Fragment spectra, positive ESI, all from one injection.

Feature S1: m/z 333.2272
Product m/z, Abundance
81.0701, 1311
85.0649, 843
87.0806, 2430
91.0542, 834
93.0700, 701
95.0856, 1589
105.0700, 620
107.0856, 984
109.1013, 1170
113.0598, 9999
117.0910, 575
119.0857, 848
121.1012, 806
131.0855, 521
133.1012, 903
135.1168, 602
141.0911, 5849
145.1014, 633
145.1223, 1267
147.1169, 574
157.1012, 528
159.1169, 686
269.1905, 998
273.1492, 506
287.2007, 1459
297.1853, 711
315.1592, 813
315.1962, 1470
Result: Best ion formula, uncertain: C17H33O6+. Confidence 0.55. tR 9.2 min.
Peaks: 81.0701 C6H9+; 85.0649 C5H9O+; 87.0806 C5H11O+; 91.0542 C7H7+; 93.0700 C7H9+; 95.0856 C7H11+; 105.0700 C8H9+; 107.0856 C8H11+; 109.1013 C8H13+; 113.0598 C6H9O2+; 117.0910 C6H13O2+; 119.0857 C9H11+; 121.1012 C9H13+; 131.0855 C10H11+; 135.1168 C10H15+; 141.0911 C8H13O2+; 145.1014 C11H13+; 145.1223 C8H17O2+; 147.1169 C11H15+; 157.1012 C12H13+; 159.1169 C12H15+

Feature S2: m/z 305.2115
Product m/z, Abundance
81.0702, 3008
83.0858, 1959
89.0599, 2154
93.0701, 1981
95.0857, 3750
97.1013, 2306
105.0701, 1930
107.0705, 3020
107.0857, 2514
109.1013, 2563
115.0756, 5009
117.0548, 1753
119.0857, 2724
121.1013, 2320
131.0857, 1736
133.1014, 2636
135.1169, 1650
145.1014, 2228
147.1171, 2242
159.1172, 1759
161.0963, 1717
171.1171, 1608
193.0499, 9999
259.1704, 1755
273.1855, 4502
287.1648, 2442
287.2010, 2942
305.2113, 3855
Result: Ion formula C19H29O3+; adduct and structure open. Confidence 1.00. tR 9.5 min.
Peaks: 81.0702 C6H9+; 83.0858 C6H11+; 93.0701 C7H9+; 95.0857 C7H11+; 97.1013 C7H13+; 105.0701 C8H9+; 107.0705 C4H11O3+; 107.0857 C8H11+; 109.1013 C8H13+; 115.0756 C6H11O2+; 117.0548 C5H9O3+; 119.0857 C9H11+; 121.1013 C9H13+; 131.0857 C10H11+; 135.1169 C10H15+; 145.1014 C11H13+; 147.1171 C11H15+; 159.1172 C12H15+; 161.0963 C11H13O+; 171.1171 C13H15+; 259.1704 C17H23O2+ (C2H6O lost); 273.1855 C18H25O2+ (CH4O lost); 287.2010 C19H27O2+ (H2O lost); 305.2113 precursor

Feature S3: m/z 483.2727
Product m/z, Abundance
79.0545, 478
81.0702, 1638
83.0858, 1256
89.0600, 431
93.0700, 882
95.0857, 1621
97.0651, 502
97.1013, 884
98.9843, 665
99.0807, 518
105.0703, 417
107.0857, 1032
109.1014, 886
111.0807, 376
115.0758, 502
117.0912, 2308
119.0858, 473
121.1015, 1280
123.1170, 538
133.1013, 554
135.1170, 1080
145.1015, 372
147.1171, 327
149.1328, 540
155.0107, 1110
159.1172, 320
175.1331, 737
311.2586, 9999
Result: Ion C22H44O9P+, likely [M+H]+ of C22H43O9P; structure open. Confidence 0.95. tR 9.5 min.
Peaks: 79.0545 C6H7+; 81.0702 C6H9+; 83.0858 C6H11+; 89.0600 C4H9O2+; 93.0700 C7H9+; 95.0857 C7H11+; 97.0651 C6H9O+; 97.1013 C7H13+; 98.9843 H4O4P+; 99.0807 C6H11O+; 105.0703 C8H9+; 107.0857 C8H11+; 109.1014 C8H13+; 115.0758 C6H11O2+; 117.0912 C6H13O2+; 119.0858 C9H11+; 121.1015 C9H13+; 123.1170 C9H15+; 135.1170 C10H15+; 149.1328 C11H17+; 155.0107 C3H8O5P+; 175.1331 C9H19O3+; 311.2586 C19H35O3+

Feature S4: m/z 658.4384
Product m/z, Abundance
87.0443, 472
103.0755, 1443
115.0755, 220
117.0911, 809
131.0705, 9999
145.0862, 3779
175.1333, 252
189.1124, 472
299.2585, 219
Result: Ion C31H64NO13+, likely [M+NH4]+ of C31H60O13; structure open. Class: Carboxylic acids and derivatives. Confidence 0.86. tR 9.9 min.
Peaks: 87.0443 C4H7O2+; 103.0755 C5H11O2+; 117.0911 C6H13O2+; 131.0705 C6H11O3+; 145.0862 C7H13O3+; 189.1124 C9H17O4+

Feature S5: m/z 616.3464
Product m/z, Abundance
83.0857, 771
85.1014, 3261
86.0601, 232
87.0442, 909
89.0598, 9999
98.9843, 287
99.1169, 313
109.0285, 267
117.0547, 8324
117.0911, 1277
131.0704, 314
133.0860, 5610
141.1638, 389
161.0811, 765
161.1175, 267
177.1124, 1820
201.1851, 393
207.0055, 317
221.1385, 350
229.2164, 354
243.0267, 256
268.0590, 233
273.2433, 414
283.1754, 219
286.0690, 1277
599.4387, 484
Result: Candidate ion formulas, none certain: C27H55NO12P+ (score 0.73, explains 97%); C32H51NNaO9+ (score 0.22, explains 97%). Under C27H55NO12P+: fragment formulas: 286.0690 C8H17NO8P+, 273.2433 C16H33O3+, 177.1124 C8H17O4+, 161.0811 C7H13O4+, 117.0911 C6H13O2+, 117.0547 C5H9O3+, 89.0598 C4H9O2+, 87.0442 C4H7O2+, 85.1014 C6H13+, 83.0857 C6H11+. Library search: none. tR 10.1 min.

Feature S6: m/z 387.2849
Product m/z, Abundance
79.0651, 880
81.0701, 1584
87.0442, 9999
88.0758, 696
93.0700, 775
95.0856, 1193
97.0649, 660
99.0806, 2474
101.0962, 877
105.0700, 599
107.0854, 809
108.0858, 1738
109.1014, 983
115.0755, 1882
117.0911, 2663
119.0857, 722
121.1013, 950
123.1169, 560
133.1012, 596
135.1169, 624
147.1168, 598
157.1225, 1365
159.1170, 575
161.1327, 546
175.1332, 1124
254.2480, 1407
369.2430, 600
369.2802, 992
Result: Fragments with one fitting formula: 161.1327 C12H17+, 159.1170 C12H15+, 157.1225 C9H17O2+, 147.1168 C11H15+, 135.1169 C10H15+, 123.1169 C9H15+, 121.1013 C9H13+, 119.0857 C9H11+, 117.0911 C6H13O2+, 115.0755 C6H11O2+, 109.1014 C8H13+, 107.0854 C8H11+, 105.0700 C8H9+, 101.0962 C6H13O+, 99.0806 C6H11O+, 97.0649 C6H9O+, 95.0856 C7H11+, 93.0700 C7H9+, 88.0758 C4H10NO+, 87.0442 C4H7O2+, 81.0701 C6H9+. Candidate ion formulas, none certain: C20H39N2O5+ (score 0.24, explains 86%). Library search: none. tR 10.1 min.

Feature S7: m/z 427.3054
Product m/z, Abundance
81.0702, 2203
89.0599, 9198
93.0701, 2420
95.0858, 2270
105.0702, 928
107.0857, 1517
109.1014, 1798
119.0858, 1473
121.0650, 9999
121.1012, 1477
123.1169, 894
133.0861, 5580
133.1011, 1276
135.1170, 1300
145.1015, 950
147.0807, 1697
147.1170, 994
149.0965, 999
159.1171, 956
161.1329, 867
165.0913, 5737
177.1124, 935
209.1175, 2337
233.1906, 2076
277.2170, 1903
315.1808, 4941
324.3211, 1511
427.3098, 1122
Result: [M+H]+ of C24H42O6; best candidate, uncertain: CC(C)(C)CC(C)(C)c1ccc(OCCOCCOCCOCCOCCO)cc1. Class: Benzene and substituted derivatives. Confidence 0.68. tR 10.4 min.
Peaks: 81.0702 C6H9+; 93.0701 C7H9+; 95.0858 C7H11+; 105.0702 C8H9+; 107.0857 C8H11+; 109.1014 C8H13+; 119.0858 C9H11+; 121.0650 C8H9O+; 121.1012 C9H13+; 123.1169 C9H15+; 135.1170 C10H15+; 145.1015 C11H13+; 147.0807 C10H11O+; 147.1170 C11H15+; 149.0965 C10H13O+; 159.1171 C12H15+; 161.1329 C12H17+; 165.0913 C10H13O2+; 209.1175 C12H17O3+; 233.1906 C16H25O+; 277.2170 C18H29O2+; 315.1808 C16H27O6+; 427.3098 precursor
Possible structures for C24H42O6 [M+H]+ (probability): CC(C)(C)CC(C)(C)c1ccc(OCCOCCOCCOCCOCCO)cc1 0.68; something else 0.32

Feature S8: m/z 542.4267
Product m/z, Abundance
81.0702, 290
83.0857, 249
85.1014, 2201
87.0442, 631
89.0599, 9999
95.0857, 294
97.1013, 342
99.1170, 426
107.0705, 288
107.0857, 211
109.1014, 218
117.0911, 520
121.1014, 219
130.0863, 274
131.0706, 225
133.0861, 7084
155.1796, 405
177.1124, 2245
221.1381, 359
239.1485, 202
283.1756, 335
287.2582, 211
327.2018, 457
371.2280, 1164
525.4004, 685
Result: [M+NH4]+ of C27H56O9; a weak lead is CCCCCCCCCCCOCCOCCOCCOCCOCCOCCOCCOCCO or something close to it. Confidence 0.52. tR 10.6 min.
Peaks: 85.1014 C6H13+; 87.0442 C4H7O2+; 89.0599 C4H9O2+; 99.1170 C7H15+; 117.0911 C6H13O2+; 155.1796 C11H23+; 177.1124 C8H17O4+; 327.2018 C14H31O8+; 371.2280 C16H35O9+; 525.4004 C27H57O9+ (NH3 lost)
Possible structures for C27H56O9 [M+NH4]+ (probability): CCCCCCCCCCCOCCOCCOCCOCCOCCOCCOCCOCCO 0.52; something else 0.48

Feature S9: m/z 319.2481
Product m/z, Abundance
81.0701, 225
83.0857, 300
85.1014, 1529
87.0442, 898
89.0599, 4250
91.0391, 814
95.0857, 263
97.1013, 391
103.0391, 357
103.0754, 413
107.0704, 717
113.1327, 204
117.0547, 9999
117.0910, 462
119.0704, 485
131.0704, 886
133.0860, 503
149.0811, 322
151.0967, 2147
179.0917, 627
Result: Best ion formula, uncertain: C17H35O5+. Confidence 0.63. tR 10.8 min.
Peaks: 85.1014 C6H13+; 87.0442 C4H7O2+; 91.0391 C3H7O3+; 103.0754 C5H11O2+; 107.0704 C4H11O3+; 117.0547 C5H9O3+; 117.0910 C6H13O2+; 119.0704 C5H11O3+; 131.0704 C6H11O3+; 151.0967 C6H15O4+; 179.0917 C7H15O5+

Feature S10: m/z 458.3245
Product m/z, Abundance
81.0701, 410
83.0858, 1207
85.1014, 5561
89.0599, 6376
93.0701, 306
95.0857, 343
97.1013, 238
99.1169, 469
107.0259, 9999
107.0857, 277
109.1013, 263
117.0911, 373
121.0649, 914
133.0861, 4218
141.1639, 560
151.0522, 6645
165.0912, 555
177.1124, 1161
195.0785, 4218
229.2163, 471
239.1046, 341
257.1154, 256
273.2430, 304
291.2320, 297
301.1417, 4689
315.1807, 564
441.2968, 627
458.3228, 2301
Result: Fragments with one fitting formula: 141.1639 C10H21+, 121.0649 C8H9O+, 89.0599 C4H9O2+, 85.1014 C6H13+, 83.0858 C6H11+. Candidate ion formulas, none certain: C21H49NO7P+ (score 0.10, explains 100%). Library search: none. tR 10.9 min.

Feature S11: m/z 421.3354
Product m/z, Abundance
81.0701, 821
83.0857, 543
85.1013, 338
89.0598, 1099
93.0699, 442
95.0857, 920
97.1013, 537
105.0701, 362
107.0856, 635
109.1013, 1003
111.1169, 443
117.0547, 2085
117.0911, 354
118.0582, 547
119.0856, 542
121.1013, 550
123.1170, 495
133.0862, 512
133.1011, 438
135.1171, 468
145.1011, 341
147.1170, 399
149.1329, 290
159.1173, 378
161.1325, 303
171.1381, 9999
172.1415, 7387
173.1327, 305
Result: Fragments with one fitting formula: 171.1381 C10H19O2+, 121.1013 C9H13+, 119.0856 C9H11+, 117.0547 C5H9O3+, 109.1013 C8H13+, 107.0856 C8H11+, 97.1013 C7H13+, 95.0857 C7H11+, 89.0598 C4H9O2+, 83.0857 C6H11+, 81.0701 C6H9+. Formula: undetermined. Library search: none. tR 11.2 min.

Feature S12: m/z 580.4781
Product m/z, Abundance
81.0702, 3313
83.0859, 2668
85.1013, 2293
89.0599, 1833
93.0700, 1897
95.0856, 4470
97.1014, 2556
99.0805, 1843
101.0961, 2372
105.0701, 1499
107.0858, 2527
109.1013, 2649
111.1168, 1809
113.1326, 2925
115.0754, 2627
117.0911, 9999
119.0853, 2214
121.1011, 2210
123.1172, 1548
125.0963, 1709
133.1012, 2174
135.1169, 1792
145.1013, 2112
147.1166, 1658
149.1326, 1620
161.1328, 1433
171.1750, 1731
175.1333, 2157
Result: Best ion formula, uncertain: C31H66NO8+. Another ion of the same compound would help confirm this. Confidence 0.86. tR 11.4 min.
Peaks: 81.0702 C6H9+; 83.0859 C6H11+; 85.1013 C6H13+; 93.0700 C7H9+; 95.0856 C7H11+; 97.1014 C7H13+; 99.0805 C6H11O+; 101.0961 C6H13O+; 105.0701 C8H9+; 107.0858 C8H11+; 109.1013 C8H13+; 111.1168 C8H15+; 113.1326 C8H17+; 115.0754 C6H11O2+; 117.0911 C6H13O2+; 119.0853 C9H11+; 121.1011 C9H13+; 123.1172 C9H15+; 125.0963 C8H13O+; 135.1169 C10H15+; 145.1013 C11H13+; 147.1166 C11H15+; 149.1326 C11H17+; 161.1328 C12H17+; 171.1750 C11H23O+; 175.1333 C9H19O3+

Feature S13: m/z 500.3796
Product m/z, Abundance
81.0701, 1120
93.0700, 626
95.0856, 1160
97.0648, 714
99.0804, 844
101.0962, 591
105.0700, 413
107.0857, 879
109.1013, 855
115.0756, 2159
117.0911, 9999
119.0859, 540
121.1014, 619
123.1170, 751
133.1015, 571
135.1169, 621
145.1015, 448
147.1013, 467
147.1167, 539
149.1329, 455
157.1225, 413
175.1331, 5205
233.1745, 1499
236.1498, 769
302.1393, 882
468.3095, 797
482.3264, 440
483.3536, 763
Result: [M+NH4]+ of C24H50O9; probably PPG (8), CC(O)COC(C)COC(C)COC(C)COC(C)COC(C)COC(C)COC(C)CO or a near isomer. Class: Organooxygen compounds. Confidence 0.78. tR 11.6 min.
Peaks: 81.0701 C6H9+; 93.0700 C7H9+; 95.0856 C7H11+; 97.0648 C6H9O+; 99.0804 C6H11O+; 101.0962 C6H13O+; 105.0700 C8H9+; 107.0857 C8H11+; 109.1013 C8H13+; 115.0756 C6H11O2+; 117.0911 C6H13O2+; 119.0859 C9H11+; 121.1014 C9H13+; 123.1170 C9H15+; 135.1169 C10H15+; 145.1015 C11H13+; 147.1013 C7H15O3+; 147.1167 C11H15+; 149.1329 C11H17+; 157.1225 C9H17O2+; 175.1331 C9H19O3+; 233.1745 C12H25O4+; 236.1498 C10H22NO5+; 483.3536 C24H51O9+ (NH3 lost)
Possible structures for C24H50O9 [M+NH4]+ (probability): PPG (8), CC(O)COC(C)COC(C)COC(C)COC(C)COC(C)COC(C)COC(C)CO 0.20; something else 0.80

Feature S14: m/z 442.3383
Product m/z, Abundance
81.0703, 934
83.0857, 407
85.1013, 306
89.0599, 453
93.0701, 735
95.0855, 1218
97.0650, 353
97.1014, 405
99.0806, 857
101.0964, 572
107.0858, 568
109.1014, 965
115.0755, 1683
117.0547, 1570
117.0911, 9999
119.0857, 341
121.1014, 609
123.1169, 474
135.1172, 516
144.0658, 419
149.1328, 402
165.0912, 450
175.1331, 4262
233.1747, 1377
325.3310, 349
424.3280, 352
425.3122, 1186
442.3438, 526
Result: [M+NH4]+ of C21H44O8; probably PPG (7), CC(O)COC(C)COC(C)COC(C)COC(C)COC(C)COC(C)CO or a near isomer. Confidence 0.81. tR 11.7 min.
Peaks: 81.0703 C6H9+; 83.0857 C6H11+; 89.0599 C4H9O2+; 93.0701 C7H9+; 95.0855 C7H11+; 97.1014 C7H13+; 99.0806 C6H11O+; 101.0964 C6H13O+; 107.0858 C8H11+; 109.1014 C8H13+; 115.0755 C6H11O2+; 117.0547 C5H9O3+; 117.0911 C6H13O2+; 121.1014 C9H13+; 123.1169 C9H15+; 135.1172 C10H15+; 149.1328 C11H17+; 165.0912 C10H13O2+; 175.1331 C9H19O3+; 233.1747 C12H25O4+; 425.3122 C21H45O8+ (NH3 lost)
Possible structures for C21H44O8 [M+NH4]+ (probability): PPG (7), CC(O)COC(C)COC(C)COC(C)COC(C)COC(C)COC(C)CO 0.35; CC(O)COCC(C)OCC(C)OCC(C)OCC(C)OCC(C)OCC(C)O 0.04; something else 0.61

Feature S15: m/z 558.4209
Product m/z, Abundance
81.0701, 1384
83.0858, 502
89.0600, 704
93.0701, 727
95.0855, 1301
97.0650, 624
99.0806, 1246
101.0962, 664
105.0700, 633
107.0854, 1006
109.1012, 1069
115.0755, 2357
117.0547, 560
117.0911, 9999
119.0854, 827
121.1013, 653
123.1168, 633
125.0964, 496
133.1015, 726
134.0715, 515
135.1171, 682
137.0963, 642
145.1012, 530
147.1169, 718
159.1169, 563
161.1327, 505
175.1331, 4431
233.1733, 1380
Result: Likely PPG (9), CC(O)COC(C)COC(C)COC(C)COC(C)COC(C)COC(C)COC(C)COC(C)CO (C27H56O10, [M+NH4]+). Confidence 0.78. tR 11.7 min.
Peaks: 81.0701 C6H9+; 83.0858 C6H11+; 89.0600 C4H9O2+; 93.0701 C7H9+; 95.0855 C7H11+; 97.0650 C6H9O+; 99.0806 C6H11O+; 101.0962 C6H13O+; 105.0700 C8H9+; 107.0854 C8H11+; 109.1012 C8H13+; 115.0755 C6H11O2+; 117.0547 C5H9O3+; 117.0911 C6H13O2+; 119.0854 C9H11+; 121.1013 C9H13+; 123.1168 C9H15+; 125.0964 C8H13O+; 135.1171 C10H15+; 137.0963 C9H13O+; 145.1012 C11H13+; 147.1169 C11H15+; 159.1169 C12H15+; 161.1327 C12H17+; 175.1331 C9H19O3+
Possible structures for C27H56O10 [M+NH4]+ (probability): PPG (9), CC(O)COC(C)COC(C)COC(C)COC(C)COC(C)COC(C)COC(C)COC(C)CO 0.78; something else 0.22

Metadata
Source given for the study: environmental samples
Instrument: Q Exactive
This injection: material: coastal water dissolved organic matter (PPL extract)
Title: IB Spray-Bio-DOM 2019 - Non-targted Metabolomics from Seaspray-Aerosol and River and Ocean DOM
